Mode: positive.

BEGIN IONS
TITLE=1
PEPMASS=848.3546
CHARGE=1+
85.029 149 C4H5O2+
137.060 132
151.075 184 C9H11O2+
163.075 505 C10H11O2+
177.091 657 C11H13O2+
221.117 373 C13H17O3+
287.128 252 C17H19O4+
313.143 242 C19H21O4+
331.154 999 C19H23O5+
343.153 195 C20H23O5+
END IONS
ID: Best ion formula, uncertain: C38H58NO20+. Confidence 0.83. It comes off at 252 s.

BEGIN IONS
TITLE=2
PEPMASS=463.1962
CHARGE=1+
71.050 272 C4H7O+
85.029 370 C4H5O2+
137.060 999
151.075 274 C9H11O2+
175.075 217 C11H11O2+
297.112 131 C18H17O4+
299.128 171 C18H19O4+
317.143 165
335.127 129 C21H19O4+
353.137 175 C21H21O5+
END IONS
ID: Best ion formula, uncertain: C24H31O9+. Confidence 0.81. It comes off at 254 s.

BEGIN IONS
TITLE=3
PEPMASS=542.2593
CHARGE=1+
131.049 319 C9H7O+
137.059 388
151.075 218 C9H11O2+
163.075 999 C10H11O2+
193.086 269 C11H13O3+
207.102 184 C12H15O3+
219.102 134 C13H15O3+
287.127 143 C17H19O4+
317.139 147 C18H21O5+
331.154 160 C19H23O5+
END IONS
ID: Best ion formula, uncertain: C26H40NO11+. Confidence 0.61. It comes off at 257 s.
Structure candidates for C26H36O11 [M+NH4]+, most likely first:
  Secoisolariciresinol monoglucoside, COc1cc(CC(CO)C(COC2OC(CO)C(O)C(O)C2O)Cc2ccc(O)c(OC)c2)ccc1O (21%)
  COc1cc(CC(CO)C(CO)Cc2ccc(OC3OC(CO)C(O)C(O)C3O)c(OC)c2)ccc1O (6%)
  COc1cc(CCC(OC2OC(CO)C(O)C(O)C2O)C(O)CCCc2ccc(O)c(O)c2)ccc1O (6%)
  COc1cc(C(O)C(CO)c2ccc(CCCO)cc2OC)ccc1OC1OC(CO)C(O)C(O)C1O (3%)
  other (64%)

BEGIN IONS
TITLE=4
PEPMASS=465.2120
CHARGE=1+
85.029 76 C4H5O2+
161.060 175 C10H9O2+
167.070 90 C9H11O3+
181.086 75 C10H13O3+
189.091 379 C12H13O2+
207.101 803 C12H15O3+
303.050 999
317.139 31
343.153 38
361.164 90 C20H25O6+
END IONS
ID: C24H33O9+; most likely C24H32O9 as [M+H]+. No structure assigned. Confidence 0.82. It comes off at 261 s.

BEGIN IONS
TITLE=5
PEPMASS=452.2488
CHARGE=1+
151.112 42 C10H15O+
163.112 85 C11H15O+
169.086 315 C9H13O3+
169.122 41 C10H17O2+
181.122 111 C11H17O2+
191.107 64 C12H15O2+
209.117 102 C12H17O3+
227.128 999 C12H19O4+
245.137 37
306.057 37
END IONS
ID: C20H38NO10+; most likely C20H34O10 as [M+NH4]+. No structure assigned. A better scan would help confirm this. Confidence 0.73. It comes off at 262 s.

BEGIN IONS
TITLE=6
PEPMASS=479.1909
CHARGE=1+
161.060 281 C10H9O2+
167.070 148 C9H11O3+
181.086 138 C10H13O3+
189.091 594 C12H13O2+
207.102 999 C12H15O3+
231.101 179 C14H15O3+
341.138 171 C20H21O5+
359.149 351 C20H23O6+
371.149 376 C21H23O6+
385.165 136 C22H25O6+
END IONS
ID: C24H31O10+; most likely C24H30O10 as [M+H]+. No structure assigned. Confidence 0.81. It comes off at 265 s.
Structure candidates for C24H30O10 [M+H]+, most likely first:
  COc1cc(C2Oc3c(OC)cc(CCCO)cc3C2CO)cc(OC)c1OC(CO)C(=O)O (in silico) (11%)
  other (89%)

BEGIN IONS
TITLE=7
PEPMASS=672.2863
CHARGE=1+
115.039 93 C5H7O3+
133.050 98 C5H9O4+
137.060 74
151.075 177 C9H11O2+
163.075 156 C10H11O2+
177.091 111 C11H13O2+
287.128 273 C17H19O4+
313.143 262 C19H21O4+
331.154 999 C19H23O5+
343.154 136 C20H23O5+
END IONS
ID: Tentatively COc1cc(C2Oc3c(OC)cc(CCCO)cc3C2COC2OC(COC3OCC(O)(CO)C3O)C(O)C(O)C2O)ccc1O or a related isomer (C31H42O15, [M+NH4]+). Class: 2-arylbenzofuran flavonoids. Confidence 0.52. It comes off at 273 s.
Structure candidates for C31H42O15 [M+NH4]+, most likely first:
  COc1cc(C2Oc3c(OC)cc(CCCO)cc3C2COC2OC(COC3OCC(O)(CO)C3O)C(O)C(O)C2O)ccc1O (14%)
  COc1cc(C2Oc3c(OC)cc(CCCO)cc3C2CO)ccc1OC1OC(COC2OCC(O)(CO)C2O)C(O)C(O)C1O (4%)
  other (82%)

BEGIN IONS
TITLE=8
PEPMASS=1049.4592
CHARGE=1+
133.065 253 C9H9O+
137.060 999
151.075 79 C9H11O2+
163.075 592 C10H11O2+
189.091 59 C12H13O2+
203.107 97 C13H15O2+
263.106 52 C18H15O2+
295.133 488 C19H19O3+
327.159 877 C20H23O4+
345.169 95 C20H25O5+
END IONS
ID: Best ion formula, uncertain: C52H73O22+. Confidence 0.89. It comes off at 273 s.
Structure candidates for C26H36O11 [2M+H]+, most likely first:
  Secoisolariciresinol monoglucoside, COc1cc(CC(CO)C(COC2OC(CO)C(O)C(O)C2O)Cc2ccc(O)c(OC)c2)ccc1O (30%)
  COc1cc(CC(CO)C(CO)Cc2ccc(OC3OC(CO)C(O)C(O)C3O)c(OC)c2)ccc1O (3%)
  other (67%)

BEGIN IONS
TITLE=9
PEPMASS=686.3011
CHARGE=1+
85.029 242 C4H5O2+
129.055 135 C6H9O3+
137.060 250
151.075 271 C9H11O2+
163.075 622 C10H11O2+
177.091 999 C11H13O2+
221.117 299 C13H17O3+
287.128 358 C17H19O4+
313.143 302 C19H21O4+
331.154 758 C19H23O5+
END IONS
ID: Tentatively COc1cc(C2Oc3c(OC)cc(CCCOC4OC(CO)C(O)C(O)C4O)cc3C2COC2OC(C)C(O)C(O)C2O)ccc1O or a related isomer (C32H44O15, [M+NH4]+). Confidence 0.53. It comes off at 275 s.
Structure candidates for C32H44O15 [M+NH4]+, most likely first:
  COc1cc(C2Oc3c(OC)cc(CCCO)cc3C2COC2OC(COC3OC(C)C(O)C(O)C3O)C(O)C(O)C2O)ccc1O (18%)
  COc1cc(C2Oc3c(OC)cc(CCCOC4OC(CO)C(O)C(O)C4O)cc3C2COC2OC(C)C(O)C(O)C2O)ccc1O (14%)
  COc1cc(C2Oc3c(OC)cc(CCCO)cc3C2COC2OC(CO)C(O)C(O)C2O)ccc1OC1OC(C)C(O)C(O)C1O (in silico) (6%)
  other (62%)

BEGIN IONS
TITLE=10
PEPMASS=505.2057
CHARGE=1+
69.034 318 C4H5O+
111.045 160 C6H7O2+
129.055 440 C6H9O3+
137.060 999
151.075 205 C9H11O2+
189.076 134 C8H13O5+
195.101 165 C11H15O3+
297.112 204 C18H17O4+
311.128 121 C19H19O4+
409.165 176 C24H25O6+
END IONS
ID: C26H33O10+; most likely C26H32O10 as [M+H]+. No structure assigned. Confidence 0.84. It comes off at 275 s.

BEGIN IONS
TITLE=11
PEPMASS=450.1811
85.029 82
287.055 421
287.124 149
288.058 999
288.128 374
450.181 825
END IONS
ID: Composition C21H30NaO9+; not identified further. The selected precursor is its M+1 isotope peak. It comes off at 277 s.

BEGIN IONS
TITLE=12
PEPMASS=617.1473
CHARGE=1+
185.041 13 C6H10NaO5+
308.030 18
309.037 48 C15H10NaO6+
331.100 292 C12H20NaO9+
455.224 170
471.089 22 C21H20NaO11+
617.147 999 precursor
END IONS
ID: Likely kaempferol-3-O-rutinoside, CC1OC(OCC2OC(Oc3c(-c4ccc(O)cc4)oc4cc(O)cc(O)c4c3=O)C(O)C(O)C2O)C(O)C(O)C1O or a close isomer (C27H30O15, [M+Na]+). Confidence 0.73. It comes off at 277 s.
Structure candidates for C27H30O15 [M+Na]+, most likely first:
  kaempferol-3-O-rutinoside, CC1OC(OCC2OC(Oc3c(-c4ccc(O)cc4)oc4cc(O)cc(O)c4c3=O)C(O)C(O)C2O)C(O)C(O)C1O (73%)
  Datiscetin-3-O-rutinoside, CC1OC(OCC2OC(Oc3c(-c4ccccc4O)oc4cc(O)cc(O)c4c3=O)C(O)C(O)C2O)C(O)C(O)C1O (5%)
  Kaempferol-7-O-neohesperidoside, CC1OC(OC2C(Oc3c(-c4ccc(O)cc4)oc4cc(O)cc(O)c4c3=O)OC(CO)C(O)C2O)C(O)C(O)C1O (4%)
  other (18%)

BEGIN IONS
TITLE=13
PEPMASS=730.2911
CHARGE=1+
85.029 103 C4H5O2+
137.060 112
151.075 95 C9H11O2+
163.075 133 C10H11O2+
175.075 160 C11H11O2+
189.091 127 C12H13O2+
249.112 148 C14H17O4+
271.096 141 C16H15O4+
299.128 415 C18H19O4+
359.149 999 C20H23O6+
END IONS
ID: Best ion formula, uncertain: C33H48NO17+. Confidence 0.59. It comes off at 278 s.

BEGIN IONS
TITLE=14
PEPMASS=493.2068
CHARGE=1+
137.060 325
151.075 999 C9H11O2+
163.075 186 C10H11O2+
189.091 442 C12H13O2+
227.106 115 C15H15O2+
255.101 320 C16H15O3+
285.112 282 C17H17O4+
287.128 974 C17H19O4+
313.143 443 C19H21O4+
331.154 627 C19H23O5+
END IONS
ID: C25H33O10+; most likely C25H32O10 as [M+H]+. No structure assigned. Confidence 0.72. It comes off at 279 s.

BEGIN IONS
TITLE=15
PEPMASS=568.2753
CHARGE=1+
137.060 63
151.075 222 C9H11O2+
163.075 48 C10H11O2+
189.091 80 C12H13O2+
266.081 53 C16H12NO3+
285.113 63 C17H17O4+
287.128 308 C17H19O4+
313.143 264 C19H21O4+
331.154 999 C19H23O5+
343.155 63 C20H23O5+
END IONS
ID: C28H42NO11+; most likely C28H38O11 as [M+NH4]+. No structure assigned. Confidence 0.90. It comes off at 280 s.

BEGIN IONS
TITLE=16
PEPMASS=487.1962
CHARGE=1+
99.044 185 C5H7O2+
137.060 999
285.112 131 C17H17O4+
327.123 245 C19H19O5+
339.122 175 C20H19O5+
353.138 190 C21H21O5+
365.138 221 C22H21O5+
383.148 175 C22H23O6+
391.154 139 C24H23O5+
409.164 465 C24H25O6+
END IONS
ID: Best ion formula, uncertain: C26H31O9+. A better scan would help confirm this. Confidence 0.79. It comes off at 283 s.

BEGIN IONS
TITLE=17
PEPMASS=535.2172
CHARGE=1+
69.034 586 C4H5O+
83.050 170 C5H7O+
111.044 271 C6H7O2+
129.055 999 C6H9O3+
137.060 725
163.075 993 C10H11O2+
189.076 505 C8H13O5+
189.091 343 C12H13O2+
409.164 511 C24H25O6+
535.215 397 precursor
END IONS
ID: C27H35O11+; most likely C27H34O11 as [M+H]+. No structure assigned. Confidence 0.75. It comes off at 283 s.

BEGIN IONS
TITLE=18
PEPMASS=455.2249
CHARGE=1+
137.060 17
139.039 143 C7H7O3+
157.050 82 C7H9O4+
211.076 13 C14H11O2+
229.086 17 C14H13O3+
257.081 48
339.176 16 C16H28NaO6+
355.173 13
397.183 103 C18H30NaO8+
455.226 999 precursor
END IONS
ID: Best ion formula, uncertain: C21H36NaO9+. A better scan would help confirm this. Confidence 0.74. It comes off at 287 s.

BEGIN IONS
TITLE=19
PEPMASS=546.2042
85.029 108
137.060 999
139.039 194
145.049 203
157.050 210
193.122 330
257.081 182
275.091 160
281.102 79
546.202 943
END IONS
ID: Low-mass fragments fit 85.029 C4H5O2+. Tentative formulas, best first: C20H36NO16+ (100% of fragment height). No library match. It comes off at 288 s.

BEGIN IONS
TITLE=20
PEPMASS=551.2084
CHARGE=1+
109.029 21 C6H5O2+
137.060 171
167.070 23 C9H11O3+
205.070 22 C8H13O6+
321.094 443 C14H18NaO7+
371.148 49 C19H24NaO6+
377.157 253 C18H26NaO7+
389.156 28 C19H26NaO7+
477.137 121 C21H26NaO11+
551.209 999 precursor
END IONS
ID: Best ion formula, uncertain: C25H36NaO12+. Confidence 0.59. It comes off at 288 s.

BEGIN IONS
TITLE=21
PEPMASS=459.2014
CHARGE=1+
137.060 999
151.075 115 C9H11O2+
175.075 190 C11H11O2+
177.091 103 C11H13O2+
189.091 123 C12H13O2+
195.102 306 C11H15O3+
261.112 180 C15H17O4+
311.127 102 C19H19O4+
355.155 104 C21H23O5+
367.154 185 C22H23O5+
END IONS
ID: Best ion formula, uncertain: C25H31O8+. Confidence 0.86. It comes off at 293 s.

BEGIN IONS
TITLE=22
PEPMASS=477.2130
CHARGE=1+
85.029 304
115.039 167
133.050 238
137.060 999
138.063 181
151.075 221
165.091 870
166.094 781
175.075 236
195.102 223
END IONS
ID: Low-mass fragments fit 115.039 C5H7O3+, 85.029 C4H5O2+. No formula scored well. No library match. It comes off at 293 s.

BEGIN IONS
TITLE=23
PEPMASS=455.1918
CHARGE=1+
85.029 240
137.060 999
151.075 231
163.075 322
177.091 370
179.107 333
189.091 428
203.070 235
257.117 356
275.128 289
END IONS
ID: Precursor loses C6H12O6 to 275.128. Tentative formulas, best first: C22H31O10+ (100% of fragment height). Top candidate: [M+H]+ of C22H30O10. Assuming C22H31O10+: assigned ions: 275.128 C16H19O4+, 257.117 C16H17O3+, 203.070 C12H11O3+, 189.091 C12H13O2+, 179.107 C11H15O2+, 177.091 C11H13O2+, 163.075 C10H11O2+, 151.075 C9H11O2+, 85.029 C4H5O2+. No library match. It comes off at 295 s.

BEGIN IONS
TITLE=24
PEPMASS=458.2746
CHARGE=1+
70.066 104
113.060 100 C6H9O2+
133.101 264 C10H13+
153.091 174 C9H13O2+
187.148 224 C14H19+
215.143 333 C15H19O+
233.154 999 C15H21O2+
251.163 322 C15H23O3+
384.145 87
458.272 170 precursor
END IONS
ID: C23H40NO8+; most likely C23H36O8 as [M+NH4]+. No structure assigned. Confidence 0.74. It comes off at 297 s.

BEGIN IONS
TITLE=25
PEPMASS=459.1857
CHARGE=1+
83.050 142 C5H7O+
115.039 207 C5H7O3+
133.050 182 C5H9O4+
137.060 780
165.091 999 C10H13O2+
177.091 380 C11H13O2+
179.070 143 C10H11O3+
189.091 332 C12H13O2+
207.101 301 C12H15O3+
231.101 393 C14H15O3+
END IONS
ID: C21H31O11+; most likely C21H30O11 as [M+H]+. No structure assigned. Confidence 0.81. It comes off at 299 s.

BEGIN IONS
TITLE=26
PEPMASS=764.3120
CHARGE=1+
137.060 156
151.039 504 C8H7O3+
167.070 77 C9H11O3+
179.070 74 C10H11O3+
181.049 123 C9H9O4+
191.070 999 C11H11O3+
233.080 65 C13H13O4+
263.091 232 C14H15O5+
355.118 168 C20H19O6+
387.143 565 C21H23O7+
END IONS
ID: Tentatively COc1cc(C2OC(c3cc(OC)c(OC(CO)C(O)c4ccc(OC5OC(CO)C(O)C(O)C5O)c(OC)c4)c(OC)c3)C3COCC23)ccc1O or a related isomer (C37H46O16, [M+NH4]+). Confidence 0.52. It comes off at 302 s.

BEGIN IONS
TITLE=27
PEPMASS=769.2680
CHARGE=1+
175.037 64 C8H8NaO3+
178.230 45
219.064 53 C10H12NaO4+
294.148 44 C16H22O5+•
337.741 48
351.105 150 C15H20NaO8+
365.121 147 C16H22NaO8+
410.134 107
607.211 219
769.266 999 precursor
END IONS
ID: C37H46NaO16+; most likely C37H46O16 as [M+Na]+. No structure assigned. Confidence 0.94. It comes off at 303 s.
Structure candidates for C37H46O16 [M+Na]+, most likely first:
  COc1cc(C2OCC3C(c4cc(OC)c(OC(CO)C(O)c5ccc(OC6OC(CO)C(O)C(O)C6O)c(OC)c5)c(OC)c4)OCC23)ccc1O (in silico) (14%)
  COc1cc(C2OC(c3cc(OC)c(OC(CO)C(O)c4ccc(OC5OC(CO)C(O)C(O)C5O)c(OC)c4)c(OC)c3)C3COCC23)ccc1O (4%)
  other (82%)

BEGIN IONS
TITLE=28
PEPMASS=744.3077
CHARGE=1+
137.060 219
151.075 194 C9H11O2+
163.075 460 C10H11O2+
175.075 168 C11H11O2+
189.091 238 C12H13O2+
203.107 176 C13H15O2+
249.112 160 C14H17O4+
263.128 502 C15H19O4+
313.143 386 C19H21O4+
373.164 999 C21H25O6+
END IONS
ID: Best ion formula, uncertain: C34H50NO17+. Confidence 0.51. It comes off at 309 s.

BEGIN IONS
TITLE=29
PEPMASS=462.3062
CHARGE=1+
71.050 106 C4H7O+
95.086 84 C7H11+
125.096 169 C8H13O+
133.101 310 C10H13+
143.107 380 C8H15O2+
149.133 182 C11H17+
167.143 999 C11H19O+
201.164 124 C15H21+
219.174 734 C15H23O+
237.185 191 C15H25O2+
END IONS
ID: C23H44NO8+; most likely C23H40O8 as [M+NH4]+. No structure assigned. Confidence 0.81. It comes off at 310 s.

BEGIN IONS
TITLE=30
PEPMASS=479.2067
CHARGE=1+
137.060 999
151.075 508 C9H11O2+
161.059 182 C10H9O2+
189.091 282 C12H13O2+
195.102 596 C11H15O3+
207.102 181 C12H15O3+
265.086 220 C17H13O3+
285.112 159 C17H17O4+
297.112 284 C18H17O4+
311.127 179 C19H19O4+
END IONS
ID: Best ion formula, uncertain: C28H31O7+. Confidence 0.81. It comes off at 311 s.

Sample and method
Organism or sample type: Illicium verum
Mass spectrometer: Orbitrap Fusion
Material: leaf
Setting: botanical garden, adult live plants
Dataset: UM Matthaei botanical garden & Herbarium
Keywords: Plant peptides
Repository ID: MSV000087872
